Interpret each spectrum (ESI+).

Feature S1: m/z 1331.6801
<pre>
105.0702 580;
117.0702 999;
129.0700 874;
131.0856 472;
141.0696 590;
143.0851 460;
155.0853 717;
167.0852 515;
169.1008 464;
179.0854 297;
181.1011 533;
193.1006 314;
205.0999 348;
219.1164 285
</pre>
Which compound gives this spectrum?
Small ions: 169.1008 C13H13+, 155.0853 C12H11+, 143.0851 C11H11+, 141.0696 C11H9+, 131.0856 C10H11+, 129.0700 C10H9+, 117.0702 C9H9+, 105.0702 C8H9+. It comes off at 7.7 min.

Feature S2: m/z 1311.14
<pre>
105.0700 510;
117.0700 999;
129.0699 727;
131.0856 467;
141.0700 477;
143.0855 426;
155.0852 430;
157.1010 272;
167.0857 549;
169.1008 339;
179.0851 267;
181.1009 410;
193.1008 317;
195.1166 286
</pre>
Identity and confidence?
Small ions: 169.1008 C13H13+, 157.1010 C12H13+, 155.0852 C12H11+, 143.0855 C11H11+, 141.0700 C11H9+, 131.0856 C10H11+, 129.0699 C10H9+, 117.0700 C9H9+, 105.0700 C8H9+. It comes off at 7.7 min.

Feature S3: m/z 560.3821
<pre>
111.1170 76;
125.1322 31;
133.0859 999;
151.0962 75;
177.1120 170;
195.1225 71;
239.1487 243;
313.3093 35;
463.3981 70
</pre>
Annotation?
Small ions: 133.0859 C6H13O3+, 111.1170 C8H15+. It comes off at 7.8 min.

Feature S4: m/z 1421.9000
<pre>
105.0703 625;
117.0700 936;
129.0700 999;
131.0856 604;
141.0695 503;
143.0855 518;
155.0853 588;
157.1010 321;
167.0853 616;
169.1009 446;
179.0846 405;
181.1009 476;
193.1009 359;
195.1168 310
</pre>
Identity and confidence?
Small ions: 169.1009 C13H13+, 157.1010 C12H13+, 155.0853 C12H11+, 143.0855 C11H11+, 141.0695 C11H9+, 131.0856 C10H11+, 129.0700 C10H9+, 117.0700 C9H9+, 105.0703 C8H9+. It comes off at 7.8 min.

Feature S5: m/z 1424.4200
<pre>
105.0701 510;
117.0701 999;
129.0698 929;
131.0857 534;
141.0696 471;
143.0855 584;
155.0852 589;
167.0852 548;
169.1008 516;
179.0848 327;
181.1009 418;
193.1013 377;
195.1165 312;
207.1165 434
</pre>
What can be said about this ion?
Small ions: 169.1008 C13H13+, 155.0852 C12H11+, 143.0855 C11H11+, 141.0696 C11H9+, 131.0857 C10H11+, 129.0698 C10H9+, 117.0701 C9H9+, 105.0701 C8H9+. It comes off at 7.8 min.

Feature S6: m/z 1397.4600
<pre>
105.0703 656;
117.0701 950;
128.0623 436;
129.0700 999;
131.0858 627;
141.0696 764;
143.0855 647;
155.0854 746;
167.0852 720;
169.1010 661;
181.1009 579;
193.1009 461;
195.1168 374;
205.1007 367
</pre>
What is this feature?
Small ions: 169.1010 C13H13+, 155.0854 C12H11+, 143.0855 C11H11+, 141.0696 C11H9+, 131.0858 C10H11+, 129.0700 C10H9+, 117.0701 C9H9+, 105.0703 C8H9+. It comes off at 7.8 min.

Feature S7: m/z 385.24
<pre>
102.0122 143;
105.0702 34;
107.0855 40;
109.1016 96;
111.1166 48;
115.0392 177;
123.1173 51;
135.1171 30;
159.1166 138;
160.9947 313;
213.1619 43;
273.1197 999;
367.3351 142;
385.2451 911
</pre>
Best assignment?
Small ions: 159.1166 C12H15+, 123.1173 C9H15+, 115.0392 C5H7O3+, 109.1016 C8H13+. It comes off at 7.8 min.

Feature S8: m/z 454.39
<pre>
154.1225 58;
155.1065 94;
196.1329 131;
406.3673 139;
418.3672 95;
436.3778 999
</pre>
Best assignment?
Small ions: 155.1065 C9H15O2+, 154.1225 C9H16NO+. It comes off at 7.8 min.

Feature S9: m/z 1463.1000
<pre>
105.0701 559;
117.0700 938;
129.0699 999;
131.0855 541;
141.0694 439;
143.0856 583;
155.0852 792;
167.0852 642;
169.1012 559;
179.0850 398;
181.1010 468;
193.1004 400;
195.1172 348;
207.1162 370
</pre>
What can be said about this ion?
Small ions: 169.1012 C13H13+, 155.0852 C12H11+, 143.0856 C11H11+, 141.0694 C11H9+, 131.0855 C10H11+, 129.0699 C10H9+, 117.0700 C9H9+, 105.0701 C8H9+. It comes off at 7.8 min.

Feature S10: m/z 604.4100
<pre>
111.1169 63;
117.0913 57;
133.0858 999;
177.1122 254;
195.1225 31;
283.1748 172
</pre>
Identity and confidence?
Small ions: 133.0858 C6H13O3+, 117.0913 C6H13O2+, 111.1169 C8H15+. It comes off at 7.8 min.

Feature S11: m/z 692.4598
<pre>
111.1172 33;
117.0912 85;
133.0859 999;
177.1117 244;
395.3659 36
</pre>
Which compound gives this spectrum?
Small ions: 133.0859 C6H13O3+, 117.0912 C6H13O2+. It comes off at 7.9 min.

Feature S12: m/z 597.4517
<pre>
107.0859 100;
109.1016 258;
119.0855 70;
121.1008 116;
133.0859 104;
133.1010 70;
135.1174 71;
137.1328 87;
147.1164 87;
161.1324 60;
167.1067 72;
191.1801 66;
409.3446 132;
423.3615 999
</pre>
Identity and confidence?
Small ions: 161.1324 C12H17+, 147.1164 C11H15+, 137.1328 C10H17+, 135.1174 C10H15+, 133.1010 C10H13+, 133.0859 C6H13O3+, 119.0855 C9H11+, 109.1016 C8H13+, 107.0859 C8H11+. It comes off at 7.9 min.

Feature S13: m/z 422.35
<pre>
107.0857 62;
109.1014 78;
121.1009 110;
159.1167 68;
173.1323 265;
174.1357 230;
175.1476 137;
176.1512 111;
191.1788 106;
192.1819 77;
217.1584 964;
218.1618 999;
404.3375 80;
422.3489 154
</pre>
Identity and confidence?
Small ions: 173.1323 C13H17+, 159.1167 C12H15+, 109.1014 C8H13+, 107.0857 C8H11+. It comes off at 7.9 min.

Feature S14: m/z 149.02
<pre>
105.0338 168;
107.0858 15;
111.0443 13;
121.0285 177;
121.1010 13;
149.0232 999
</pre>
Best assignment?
No confident match or formula. It comes off at 7.9 min.

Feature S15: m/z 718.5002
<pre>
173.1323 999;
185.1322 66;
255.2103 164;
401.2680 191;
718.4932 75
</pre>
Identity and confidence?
Small ions: 173.1323 C13H17+. It comes off at 7.9 min.

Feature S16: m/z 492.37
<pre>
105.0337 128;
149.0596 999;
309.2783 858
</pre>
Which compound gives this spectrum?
No annotation. It comes off at 8.0 min.

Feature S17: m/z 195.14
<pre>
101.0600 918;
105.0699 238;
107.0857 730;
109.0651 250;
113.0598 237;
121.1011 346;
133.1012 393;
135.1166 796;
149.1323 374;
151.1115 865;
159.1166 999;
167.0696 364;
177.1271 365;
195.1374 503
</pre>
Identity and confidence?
Small ions: 113.0598 C6H9O2+, 109.0651 C7H9O+, 107.0857 C8H11+, 101.0600 C5H9O2+. It comes off at 8.0 min.

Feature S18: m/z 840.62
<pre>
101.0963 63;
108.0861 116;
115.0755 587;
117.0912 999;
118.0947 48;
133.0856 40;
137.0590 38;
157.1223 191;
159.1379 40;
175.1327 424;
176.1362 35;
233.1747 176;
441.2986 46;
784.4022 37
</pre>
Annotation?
Small ions: 157.1223 C9H17O2+, 117.0912 C6H13O2+, 115.0755 C6H11O2+, 101.0963 C6H13O+. It comes off at 8.0 min.

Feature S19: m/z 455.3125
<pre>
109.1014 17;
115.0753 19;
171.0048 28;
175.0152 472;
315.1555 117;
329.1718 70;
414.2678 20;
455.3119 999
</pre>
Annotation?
Unassigned. It comes off at 8.1 min.

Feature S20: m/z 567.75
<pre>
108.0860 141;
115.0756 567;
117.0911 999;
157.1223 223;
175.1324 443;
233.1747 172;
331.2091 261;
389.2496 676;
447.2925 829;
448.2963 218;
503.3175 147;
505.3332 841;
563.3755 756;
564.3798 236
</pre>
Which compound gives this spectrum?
Small ions: 157.1223 C9H17O2+, 117.0911 C6H13O2+, 115.0756 C6H11O2+. It comes off at 8.1 min.

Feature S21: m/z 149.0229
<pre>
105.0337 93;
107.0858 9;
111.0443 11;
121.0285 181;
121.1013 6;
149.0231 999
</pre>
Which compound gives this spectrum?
No confident match or formula. It comes off at 8.1 min.

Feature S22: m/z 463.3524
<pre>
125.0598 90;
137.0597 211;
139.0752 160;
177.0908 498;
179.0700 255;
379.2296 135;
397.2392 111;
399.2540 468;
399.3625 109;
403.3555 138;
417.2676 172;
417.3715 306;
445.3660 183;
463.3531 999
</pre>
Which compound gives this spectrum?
Small ions: 125.0598 C7H9O2+. It comes off at 8.1 min.

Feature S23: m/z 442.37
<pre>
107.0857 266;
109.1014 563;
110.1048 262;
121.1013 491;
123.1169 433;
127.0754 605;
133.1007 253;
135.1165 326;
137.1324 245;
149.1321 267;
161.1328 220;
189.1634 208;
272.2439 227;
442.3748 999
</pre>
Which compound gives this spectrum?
Small ions: 161.1328 C12H17+, 149.1321 C11H17+, 137.1324 C10H17+, 135.1165 C10H15+, 133.1007 C10H13+, 127.0754 C7H11O2+, 123.1169 C9H15+, 109.1014 C8H13+, 107.0857 C8H11+. It comes off at 8.1 min.

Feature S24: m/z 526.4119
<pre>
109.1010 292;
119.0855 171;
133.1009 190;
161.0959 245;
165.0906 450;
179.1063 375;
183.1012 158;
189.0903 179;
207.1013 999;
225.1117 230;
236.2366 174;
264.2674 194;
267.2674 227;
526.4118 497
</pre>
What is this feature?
Small ions: 133.1009 C10H13+, 119.0855 C9H11+, 109.1010 C8H13+. It comes off at 8.2 min.

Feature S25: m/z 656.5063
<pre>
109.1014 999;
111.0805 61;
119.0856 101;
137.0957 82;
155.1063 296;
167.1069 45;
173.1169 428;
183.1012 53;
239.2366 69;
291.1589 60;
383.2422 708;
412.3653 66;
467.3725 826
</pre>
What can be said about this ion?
Small ions: 155.1063 C9H15O2+, 119.0856 C9H11+, 111.0805 C7H11O+, 109.1014 C8H13+. It comes off at 8.2 min.

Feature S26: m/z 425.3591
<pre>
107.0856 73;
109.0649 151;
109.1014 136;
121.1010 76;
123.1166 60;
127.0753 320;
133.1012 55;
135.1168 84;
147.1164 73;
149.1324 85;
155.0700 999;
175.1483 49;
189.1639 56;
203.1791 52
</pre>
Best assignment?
Small ions: 155.0700 C8H11O3+, 149.1324 C11H17+, 147.1164 C11H15+, 135.1168 C10H15+, 133.1012 C10H13+, 127.0753 C7H11O2+, 123.1166 C9H15+, 109.1014 C8H13+, 109.0649 C7H9O+, 107.0856 C8H11+. It comes off at 8.2 min.

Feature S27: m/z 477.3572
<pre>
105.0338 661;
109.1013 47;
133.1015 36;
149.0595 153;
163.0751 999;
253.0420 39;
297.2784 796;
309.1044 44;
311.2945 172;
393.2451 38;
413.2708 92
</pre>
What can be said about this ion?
No confident match or formula. It comes off at 8.3 min.

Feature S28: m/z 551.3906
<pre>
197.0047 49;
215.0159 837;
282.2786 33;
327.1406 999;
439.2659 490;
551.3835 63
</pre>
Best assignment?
Unassigned. It comes off at 8.3 min.

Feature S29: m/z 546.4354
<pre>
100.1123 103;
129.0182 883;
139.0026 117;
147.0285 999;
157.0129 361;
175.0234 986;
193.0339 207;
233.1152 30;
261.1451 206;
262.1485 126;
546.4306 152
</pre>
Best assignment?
Small ions: 129.0182 C5H5O4+, 100.1123 C6H14N+. It comes off at 8.3 min.

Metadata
The study covers: Homo sapiens, Felis catus
MS platform: qExactive
Preparation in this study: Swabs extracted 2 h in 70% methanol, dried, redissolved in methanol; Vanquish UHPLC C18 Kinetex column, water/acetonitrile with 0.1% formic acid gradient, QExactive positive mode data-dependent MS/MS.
Extract: 70% methanol swab extract
Method: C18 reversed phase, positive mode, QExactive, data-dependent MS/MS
Title: Fermentation Festival Samples GNPS
Tags: Fermentation
Repository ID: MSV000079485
